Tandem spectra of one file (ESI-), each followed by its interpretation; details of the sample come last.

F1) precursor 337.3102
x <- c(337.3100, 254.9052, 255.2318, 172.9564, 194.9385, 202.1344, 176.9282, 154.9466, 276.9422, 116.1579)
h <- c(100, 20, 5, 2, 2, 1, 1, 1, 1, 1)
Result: Tentative composition C22H41O2-. Eluted at 3.9 min. Collision energy 30.

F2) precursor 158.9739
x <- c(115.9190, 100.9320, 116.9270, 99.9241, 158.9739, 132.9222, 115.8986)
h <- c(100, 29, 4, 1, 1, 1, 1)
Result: Reads as inorganic or metal-containing ion. Eluted at 3.9 min. Collision energy 30.

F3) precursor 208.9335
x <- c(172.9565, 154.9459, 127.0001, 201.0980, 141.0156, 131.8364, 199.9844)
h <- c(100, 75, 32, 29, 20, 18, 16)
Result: Reads as inorganic or metal-containing ion. This scan alone may not settle the call. Eluted at 3.9 min. Collision energy 30.

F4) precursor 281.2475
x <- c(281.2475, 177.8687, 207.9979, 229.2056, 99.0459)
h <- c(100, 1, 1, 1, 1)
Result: Composition C18H33O2-; not identified further. Possibly formed in the source. Eluted at 3.9 min. Collision energy 30.

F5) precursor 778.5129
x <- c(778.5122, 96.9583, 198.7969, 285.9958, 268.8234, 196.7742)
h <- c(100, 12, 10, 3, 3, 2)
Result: Tentative composition C40H76NO11S-. Eluted at 3.9 min. Collision energy 30.

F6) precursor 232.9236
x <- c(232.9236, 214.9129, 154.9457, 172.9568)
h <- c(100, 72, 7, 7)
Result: Reads as inorganic or metal-containing ion. Eluted at 3.9 min. Collision energy 30.

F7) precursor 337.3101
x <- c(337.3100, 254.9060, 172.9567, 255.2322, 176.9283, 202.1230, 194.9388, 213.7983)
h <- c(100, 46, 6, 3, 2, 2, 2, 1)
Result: Tentative composition C22H41O2-. Eluted at 3.9 min. Collision energy 30.

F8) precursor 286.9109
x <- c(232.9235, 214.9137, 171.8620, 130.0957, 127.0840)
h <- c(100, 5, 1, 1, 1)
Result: Reads as inorganic or metal-containing ion. Eluted at 3.9 min. Collision energy 30.

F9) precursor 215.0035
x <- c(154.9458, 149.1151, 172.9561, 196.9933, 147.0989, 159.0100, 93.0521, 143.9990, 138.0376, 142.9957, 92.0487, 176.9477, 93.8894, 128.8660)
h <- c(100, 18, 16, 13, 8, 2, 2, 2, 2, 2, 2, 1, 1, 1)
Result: Candidate ion formulas, none certain: C10H9Cl2O- (score 0.39, explains 38%). The spectrum may be mixed. Eluted at 4.0 min. Collision energy 30.

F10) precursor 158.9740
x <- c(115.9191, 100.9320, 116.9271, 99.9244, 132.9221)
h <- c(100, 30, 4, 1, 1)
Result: Reads as inorganic or metal-containing ion. Eluted at 4.0 min. Collision energy 30.

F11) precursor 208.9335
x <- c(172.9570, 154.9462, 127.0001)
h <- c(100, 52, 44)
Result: Tentative composition C7H4Cl3O-. This scan alone may not settle the call. Eluted at 4.0 min. Collision energy 30.

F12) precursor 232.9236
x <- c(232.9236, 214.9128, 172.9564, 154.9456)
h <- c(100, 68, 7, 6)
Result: Reads as inorganic or metal-containing ion. Eluted at 4.0 min. Collision energy 30.

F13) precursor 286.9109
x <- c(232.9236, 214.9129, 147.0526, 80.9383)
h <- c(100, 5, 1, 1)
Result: Reads as inorganic or metal-containing ion. This scan alone may not settle the call. Eluted at 4.0 min. Collision energy 30.

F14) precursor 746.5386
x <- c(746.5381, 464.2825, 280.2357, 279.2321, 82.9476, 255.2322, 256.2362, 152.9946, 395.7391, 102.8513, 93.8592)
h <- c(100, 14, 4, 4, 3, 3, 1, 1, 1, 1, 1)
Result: [M-H]- of C44H77NO6S; probably CCCCCCCCC=CCCCCCCCC(=O)OC1CCC2(C)C(CCC3C2CCC2(C)C(C(C)CCC(=O)NCCS(=O)(=O)O)CCC32)C1 or a near isomer. Class: Steroids and steroid derivatives. Eluted at 4.0 min. Collision energy 30.
Peak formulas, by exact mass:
- 746.5381: C44H76NO6S- precursor
- 464.2825: C26H42NO4S-
- 279.2321: C18H31O2-
- 255.2322: C16H31O2-
Candidates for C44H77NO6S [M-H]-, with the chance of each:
- 0.72 CCCCCCCCC=CCCCCCCCC(=O)OC1CCC2(C)C(CCC3C2CCC2(C)C(C(C)CCC(=O)NCCS(=O)(=O)O)CCC32)C1
- 0.28 other

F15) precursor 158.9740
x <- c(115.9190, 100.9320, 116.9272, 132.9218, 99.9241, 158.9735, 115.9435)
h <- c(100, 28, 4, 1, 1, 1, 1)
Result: Reads as inorganic or metal-containing ion. Eluted at 4.0 min. Collision energy 30.

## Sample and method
Mass spectrometer: Thermo Q Exactive Plus Orbitrap
Run type: pooled QC
Method: CSH, negative mode
Sample metadata: material: Jejunum
Title: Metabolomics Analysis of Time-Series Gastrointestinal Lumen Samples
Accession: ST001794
